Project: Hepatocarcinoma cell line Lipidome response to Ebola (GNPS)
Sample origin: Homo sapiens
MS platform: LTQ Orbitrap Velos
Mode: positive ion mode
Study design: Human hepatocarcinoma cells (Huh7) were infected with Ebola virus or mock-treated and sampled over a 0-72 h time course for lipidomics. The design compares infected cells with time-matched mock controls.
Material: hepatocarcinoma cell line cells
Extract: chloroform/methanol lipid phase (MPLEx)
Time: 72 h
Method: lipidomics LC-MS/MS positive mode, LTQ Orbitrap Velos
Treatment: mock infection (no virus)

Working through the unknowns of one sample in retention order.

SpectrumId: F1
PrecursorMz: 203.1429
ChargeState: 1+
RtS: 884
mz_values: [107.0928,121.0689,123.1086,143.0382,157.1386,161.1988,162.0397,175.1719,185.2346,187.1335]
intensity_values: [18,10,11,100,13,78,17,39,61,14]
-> Ion formula probably C14H19O+. This scan alone may not settle the call. Some main peaks are unassigned, so the spectrum may be mixed.

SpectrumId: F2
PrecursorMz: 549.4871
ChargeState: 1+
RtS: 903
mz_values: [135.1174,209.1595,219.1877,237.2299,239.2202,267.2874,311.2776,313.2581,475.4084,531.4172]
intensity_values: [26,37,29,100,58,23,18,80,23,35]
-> Fragments with one fitting formula: 135.1174 C10H15+.

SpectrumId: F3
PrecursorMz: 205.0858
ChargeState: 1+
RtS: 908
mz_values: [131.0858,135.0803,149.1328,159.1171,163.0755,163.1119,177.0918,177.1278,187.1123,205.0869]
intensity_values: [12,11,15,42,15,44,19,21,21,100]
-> Ion formula probably C12H13O3+. This scan alone may not settle the call.

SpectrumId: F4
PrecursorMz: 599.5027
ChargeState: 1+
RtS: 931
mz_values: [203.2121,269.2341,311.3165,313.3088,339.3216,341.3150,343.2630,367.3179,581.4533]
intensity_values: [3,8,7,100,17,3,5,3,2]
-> Ion formula probably C39H67O4+.

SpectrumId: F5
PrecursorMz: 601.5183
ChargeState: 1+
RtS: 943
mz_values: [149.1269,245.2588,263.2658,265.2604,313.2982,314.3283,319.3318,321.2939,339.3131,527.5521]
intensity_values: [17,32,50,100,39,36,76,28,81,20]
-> Ion formula probably C39H69O4+. This scan alone may not settle the call.

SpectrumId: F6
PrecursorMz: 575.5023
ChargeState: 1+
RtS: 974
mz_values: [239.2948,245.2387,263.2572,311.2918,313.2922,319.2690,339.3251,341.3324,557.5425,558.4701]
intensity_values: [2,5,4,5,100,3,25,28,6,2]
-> Composition C37H67O4+; not identified further. This scan alone may not settle the call. Some main peaks are unassigned, so the spectrum may be mixed.

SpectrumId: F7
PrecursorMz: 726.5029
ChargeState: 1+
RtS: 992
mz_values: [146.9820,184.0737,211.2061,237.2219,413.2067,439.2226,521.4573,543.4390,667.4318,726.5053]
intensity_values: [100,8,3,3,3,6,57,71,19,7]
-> C38H74NNaO8P+; most likely C38H74NO8P as [M+Na]+. No structure assigned. Class: Glycerophospholipids. Estimated probability 0.87.
Annotated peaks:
- 726.5053 = C38H74NNaO8P+ precursor
- 667.4318 = C35H65NaO8P+ (loss of C3H9N)
- 521.4573 = C33H61O4+
- 439.2226 = C21H37NaO6P+
- 146.9820 = C2H5NaO4P+

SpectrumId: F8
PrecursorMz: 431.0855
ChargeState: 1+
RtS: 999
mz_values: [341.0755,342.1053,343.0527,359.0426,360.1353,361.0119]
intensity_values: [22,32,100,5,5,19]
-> Ranked ion formulas (unconfirmed): C15H19N4O9S+ (72% of fragment height).

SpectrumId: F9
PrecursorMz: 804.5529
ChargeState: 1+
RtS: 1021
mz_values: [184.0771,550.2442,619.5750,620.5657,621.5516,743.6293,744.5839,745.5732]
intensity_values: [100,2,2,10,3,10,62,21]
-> Composition C46H79NO8P+; not identified further.

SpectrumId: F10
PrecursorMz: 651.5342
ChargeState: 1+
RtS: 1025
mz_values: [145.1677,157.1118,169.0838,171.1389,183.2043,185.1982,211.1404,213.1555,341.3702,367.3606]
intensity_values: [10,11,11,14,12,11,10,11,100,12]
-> Ion formula probably C43H71O4+. Some main peaks are unassigned, so the spectrum may be mixed.

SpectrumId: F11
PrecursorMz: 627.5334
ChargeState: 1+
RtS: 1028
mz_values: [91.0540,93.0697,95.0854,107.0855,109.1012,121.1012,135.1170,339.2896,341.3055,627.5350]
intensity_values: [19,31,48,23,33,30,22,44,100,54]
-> Ion formula probably C41H71O4+. Class: Glycerolipids. Estimated probability 0.82.
Annotated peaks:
- 627.5350 = C41H71O4+ precursor
- 341.3055 = C21H41O3+
- 339.2896 = C21H39O3+
- 135.1170 = C10H15+
- 121.1012 = C9H13+
- 109.1012 = C8H13+
- 107.0855 = C8H11+
- 95.0854 = C7H11+
- 93.0697 = C7H9+
- 91.0540 = C7H7+

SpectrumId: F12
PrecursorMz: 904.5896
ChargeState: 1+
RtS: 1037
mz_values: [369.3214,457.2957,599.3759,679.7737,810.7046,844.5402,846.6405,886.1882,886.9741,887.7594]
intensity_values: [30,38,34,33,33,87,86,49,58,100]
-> Ion formula probably C47H87NO13P+.

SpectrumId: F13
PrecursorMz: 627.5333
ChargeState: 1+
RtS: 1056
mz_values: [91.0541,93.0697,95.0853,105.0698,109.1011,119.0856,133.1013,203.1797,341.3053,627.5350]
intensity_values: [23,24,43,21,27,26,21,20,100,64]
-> Ion formula probably C41H71O4+.
Annotated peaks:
- 627.5350 = C41H71O4+ precursor
- 341.3053 = C21H41O3+
- 203.1797 = C15H23+
- 133.1013 = C10H13+
- 119.0856 = C9H11+
- 109.1011 = C8H13+
- 105.0698 = C8H9+
- 95.0853 = C7H11+
- 93.0697 = C7H9+
- 91.0541 = C7H7+

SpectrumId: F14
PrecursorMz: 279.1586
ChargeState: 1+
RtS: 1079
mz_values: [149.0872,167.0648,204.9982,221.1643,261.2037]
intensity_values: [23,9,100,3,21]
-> Composition C16H23O4+; not identified further. This scan alone may not settle the call. Some main peaks are unassigned, so the spectrum may be mixed.

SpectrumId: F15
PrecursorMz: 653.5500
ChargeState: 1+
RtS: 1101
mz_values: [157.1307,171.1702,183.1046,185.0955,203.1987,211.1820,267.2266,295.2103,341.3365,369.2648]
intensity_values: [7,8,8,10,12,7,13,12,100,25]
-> Composition C43H73O4+; not identified further. This scan alone may not settle the call. Some main peaks are unassigned, so the spectrum may be mixed.
